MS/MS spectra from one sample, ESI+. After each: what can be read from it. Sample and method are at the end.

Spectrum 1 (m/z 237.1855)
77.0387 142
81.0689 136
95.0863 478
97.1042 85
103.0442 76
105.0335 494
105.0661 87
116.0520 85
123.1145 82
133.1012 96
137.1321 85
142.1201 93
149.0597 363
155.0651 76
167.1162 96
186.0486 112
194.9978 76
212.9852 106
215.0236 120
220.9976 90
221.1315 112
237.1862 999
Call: Main product ions: 105.0335 C7H5O+, 95.0863 C7H11+, 77.0387 C6H5+. Composition C15H25O2+; not identified further. RT = 3.2 min

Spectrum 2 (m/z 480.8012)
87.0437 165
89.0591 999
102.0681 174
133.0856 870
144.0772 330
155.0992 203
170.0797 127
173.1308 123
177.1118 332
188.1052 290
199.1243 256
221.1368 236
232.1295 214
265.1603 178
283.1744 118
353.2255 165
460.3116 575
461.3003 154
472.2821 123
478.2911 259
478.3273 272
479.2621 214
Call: Low-mass fragments fit 144.0772 C5H10N3O2+, 133.0856 C6H13O3+, 87.0437 C4H7O2+. Possible markers: 133.0856 (polyethylene glycol unit). RT = 3.3 min

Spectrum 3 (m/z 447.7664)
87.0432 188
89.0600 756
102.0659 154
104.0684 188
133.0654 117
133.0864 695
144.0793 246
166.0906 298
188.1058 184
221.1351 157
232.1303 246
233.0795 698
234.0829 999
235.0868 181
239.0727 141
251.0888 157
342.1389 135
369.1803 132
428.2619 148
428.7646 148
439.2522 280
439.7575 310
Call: Low-mass fragments fit 133.0864 C6H13O3+, 102.0659 C3H8N3O+, 89.0600 C4H9O2+. Possible markers: 133.0864 (polyethylene glycol unit), 89.0600 (polyethylene glycol unit). RT = 3.2 min

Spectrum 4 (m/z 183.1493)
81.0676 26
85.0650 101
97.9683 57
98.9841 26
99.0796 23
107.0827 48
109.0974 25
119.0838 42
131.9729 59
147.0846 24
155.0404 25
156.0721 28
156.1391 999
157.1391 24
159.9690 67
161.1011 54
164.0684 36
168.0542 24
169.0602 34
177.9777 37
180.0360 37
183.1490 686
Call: Losses from the precursor: HCN to 156.1391. Likely formula C10H18N2O ([M+H]+, ion C10H19N2O+). This scan alone may not settle the call. RT = 3.1 min

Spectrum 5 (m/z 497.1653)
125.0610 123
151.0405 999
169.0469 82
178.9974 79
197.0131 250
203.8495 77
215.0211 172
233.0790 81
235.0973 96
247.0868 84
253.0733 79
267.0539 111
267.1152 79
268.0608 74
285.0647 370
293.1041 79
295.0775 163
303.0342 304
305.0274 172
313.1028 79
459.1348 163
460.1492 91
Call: Composition C23H29O12+; not identified further. This scan alone may not settle the call. Much of the strong signal is not assigned to this ion. RT = 3.2 min

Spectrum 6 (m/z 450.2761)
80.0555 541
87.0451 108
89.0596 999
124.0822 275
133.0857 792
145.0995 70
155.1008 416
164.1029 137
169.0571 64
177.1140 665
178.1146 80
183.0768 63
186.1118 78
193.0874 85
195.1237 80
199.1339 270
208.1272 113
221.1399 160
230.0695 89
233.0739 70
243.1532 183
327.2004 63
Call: Low-mass fragments fit 133.0857 C6H13O3+, 89.0596 C4H9O2+. Possible markers: 133.0857 (polyethylene glycol unit), 89.0596 (polyethylene glycol unit). RT = 3.2 min

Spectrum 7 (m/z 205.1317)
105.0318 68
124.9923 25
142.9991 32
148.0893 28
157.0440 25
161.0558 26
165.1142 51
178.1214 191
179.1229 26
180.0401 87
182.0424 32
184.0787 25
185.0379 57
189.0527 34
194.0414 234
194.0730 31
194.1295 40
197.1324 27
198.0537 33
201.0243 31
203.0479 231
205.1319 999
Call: Losses from the precursor: HCN to 178.1214. Composition C10H18N2NaO+; not identified further. This scan alone may not settle the call. RT = 3.1 min

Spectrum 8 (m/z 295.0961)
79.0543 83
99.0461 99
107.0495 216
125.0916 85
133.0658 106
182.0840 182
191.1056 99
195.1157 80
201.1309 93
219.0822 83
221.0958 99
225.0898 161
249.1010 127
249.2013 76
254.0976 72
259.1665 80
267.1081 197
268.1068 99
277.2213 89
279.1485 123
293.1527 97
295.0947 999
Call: Losses from the precursor: C2H2O3 to 221.0958. Low-mass fragments fit 107.0495 C7H7O+, 79.0543 C6H7+. RT = 3.1 min

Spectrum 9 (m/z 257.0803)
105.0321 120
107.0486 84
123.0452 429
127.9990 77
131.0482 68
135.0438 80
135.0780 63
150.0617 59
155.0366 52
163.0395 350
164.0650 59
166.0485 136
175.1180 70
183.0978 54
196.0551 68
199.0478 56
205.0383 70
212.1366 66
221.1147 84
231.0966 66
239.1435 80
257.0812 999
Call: Composition C15H13O4+; not identified further. This scan alone may not settle the call. RT = 3.3 min

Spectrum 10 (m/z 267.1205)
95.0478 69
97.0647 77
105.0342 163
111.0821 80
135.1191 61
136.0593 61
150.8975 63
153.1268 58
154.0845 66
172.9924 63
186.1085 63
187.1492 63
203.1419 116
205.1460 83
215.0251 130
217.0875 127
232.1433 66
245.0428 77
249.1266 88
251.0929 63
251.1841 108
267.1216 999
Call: Tentative composition C12H20NaO5+. This scan alone may not settle the call. RT = 3.2 min

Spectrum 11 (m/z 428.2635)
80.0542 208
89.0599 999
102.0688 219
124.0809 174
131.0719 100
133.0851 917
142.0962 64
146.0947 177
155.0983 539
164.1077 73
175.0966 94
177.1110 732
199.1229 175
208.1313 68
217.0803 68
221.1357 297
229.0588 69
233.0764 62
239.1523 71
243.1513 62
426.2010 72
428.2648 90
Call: Tentative composition C22H38NO7+. This scan alone may not settle the call. RT = 3.2 min

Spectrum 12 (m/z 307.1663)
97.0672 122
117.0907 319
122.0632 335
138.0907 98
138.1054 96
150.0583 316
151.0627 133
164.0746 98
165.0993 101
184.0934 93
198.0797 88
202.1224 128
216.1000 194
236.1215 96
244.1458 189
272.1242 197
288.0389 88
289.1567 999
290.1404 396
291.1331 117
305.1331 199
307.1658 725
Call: Losses from the precursor: NH3 to 290.1404, H2O to 289.1567. Tentative composition C16H23N2O4+. This scan alone may not settle the call. RT = 3.2 min

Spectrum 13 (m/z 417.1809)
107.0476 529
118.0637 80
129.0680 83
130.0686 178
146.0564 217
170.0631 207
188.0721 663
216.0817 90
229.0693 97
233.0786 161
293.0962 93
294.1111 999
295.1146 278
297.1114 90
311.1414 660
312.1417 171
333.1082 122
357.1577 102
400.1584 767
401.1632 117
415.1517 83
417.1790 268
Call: Composition C25H25N2O4+; not identified further. This scan alone may not settle the call. RT = 3.2 min

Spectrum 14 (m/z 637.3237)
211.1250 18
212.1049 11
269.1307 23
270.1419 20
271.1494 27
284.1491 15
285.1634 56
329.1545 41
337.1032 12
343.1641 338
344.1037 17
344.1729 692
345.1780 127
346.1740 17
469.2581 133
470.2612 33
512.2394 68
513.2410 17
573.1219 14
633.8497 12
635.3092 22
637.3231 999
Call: Likely formula C17H22N2O4 ([2M+H]+, ion C34H45N4O8+). This ion alone may not settle the call. RT = 3.2 min

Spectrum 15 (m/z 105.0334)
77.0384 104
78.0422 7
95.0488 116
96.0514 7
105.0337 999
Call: Losses from the precursor: CO to 77.0384. Composition C7H5O+; not identified further. This scan alone may not settle the call. RT = 3.1 min

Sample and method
Organism or sample type: Homo sapiens
Instrument: maXis
Preparation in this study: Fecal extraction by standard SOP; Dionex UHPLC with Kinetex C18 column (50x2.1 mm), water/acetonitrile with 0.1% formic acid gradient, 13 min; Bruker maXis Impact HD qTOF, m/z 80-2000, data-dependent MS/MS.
Run details: material: feces
Study: Danone fermentation study
Tags: fecal, fermentation, fermented foods
